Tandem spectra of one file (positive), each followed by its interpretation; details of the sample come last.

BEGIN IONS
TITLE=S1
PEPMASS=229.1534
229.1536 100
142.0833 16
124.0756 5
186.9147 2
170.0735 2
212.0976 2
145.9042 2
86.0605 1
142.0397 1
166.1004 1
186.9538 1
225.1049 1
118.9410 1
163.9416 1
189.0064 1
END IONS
Composition C11H21N2O3+; not identified further. This scan alone may not settle the call. Retention 31 s.

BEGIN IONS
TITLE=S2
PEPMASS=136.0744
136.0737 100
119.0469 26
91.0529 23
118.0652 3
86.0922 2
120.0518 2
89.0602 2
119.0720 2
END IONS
Losses from the precursor: NH3 to 119.0469, CH3NO to 91.0529. By mass alone: 118.0652 C8H8N+, 89.0602 C4H9O2+. Retention 31 s.

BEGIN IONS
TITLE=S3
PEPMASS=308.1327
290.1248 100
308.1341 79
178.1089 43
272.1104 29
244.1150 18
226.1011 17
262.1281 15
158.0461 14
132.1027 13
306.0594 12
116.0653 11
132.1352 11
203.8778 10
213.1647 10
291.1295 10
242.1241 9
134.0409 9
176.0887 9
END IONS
Composition C12H22NO8+; not identified further. This scan alone may not settle the call. Retention 36 s.

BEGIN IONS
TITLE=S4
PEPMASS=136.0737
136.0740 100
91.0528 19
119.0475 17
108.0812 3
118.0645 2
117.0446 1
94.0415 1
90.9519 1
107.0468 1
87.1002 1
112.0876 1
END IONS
Losses from the precursor: NH3 to 119.0475, CH3NO to 91.0528. By mass alone: 118.0645 C8H8N+. Retention 34 s.

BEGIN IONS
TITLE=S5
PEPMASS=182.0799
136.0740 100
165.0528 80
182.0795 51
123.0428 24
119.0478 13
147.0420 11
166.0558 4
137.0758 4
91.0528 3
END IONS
Ion formula probably C9H12NO3+. This scan alone may not settle the call. Retention 31 s.

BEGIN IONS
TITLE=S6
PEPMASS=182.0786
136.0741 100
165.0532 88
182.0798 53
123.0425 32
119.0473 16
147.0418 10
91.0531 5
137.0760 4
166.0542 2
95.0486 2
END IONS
Ion formula probably C7H13NNaO3+. This scan alone may not settle the call. Retention 33 s.

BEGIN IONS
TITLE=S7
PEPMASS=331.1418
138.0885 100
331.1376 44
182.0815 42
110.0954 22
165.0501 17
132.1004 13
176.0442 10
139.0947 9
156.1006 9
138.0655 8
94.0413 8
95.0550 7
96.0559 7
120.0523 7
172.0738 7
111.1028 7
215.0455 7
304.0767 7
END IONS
By mass alone: 138.0655 C6H8N3O+, 110.0954 C7H12N+. Retention 35 s.

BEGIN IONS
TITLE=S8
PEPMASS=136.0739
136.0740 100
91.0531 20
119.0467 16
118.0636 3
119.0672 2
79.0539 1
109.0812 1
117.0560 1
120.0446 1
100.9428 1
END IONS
Losses from the precursor: NH3 to 119.0467, H2O to 118.0636, CH3NO to 91.0531. By mass alone: 79.0539 C6H7+. Retention 33 s.

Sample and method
Source: Homo sapiens
Mass spectrometer: maXis
Study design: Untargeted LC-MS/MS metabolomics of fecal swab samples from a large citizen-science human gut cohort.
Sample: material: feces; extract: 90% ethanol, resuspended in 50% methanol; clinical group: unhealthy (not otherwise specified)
Project: AmericanGut3K dataset
Tags: Fecal
Repository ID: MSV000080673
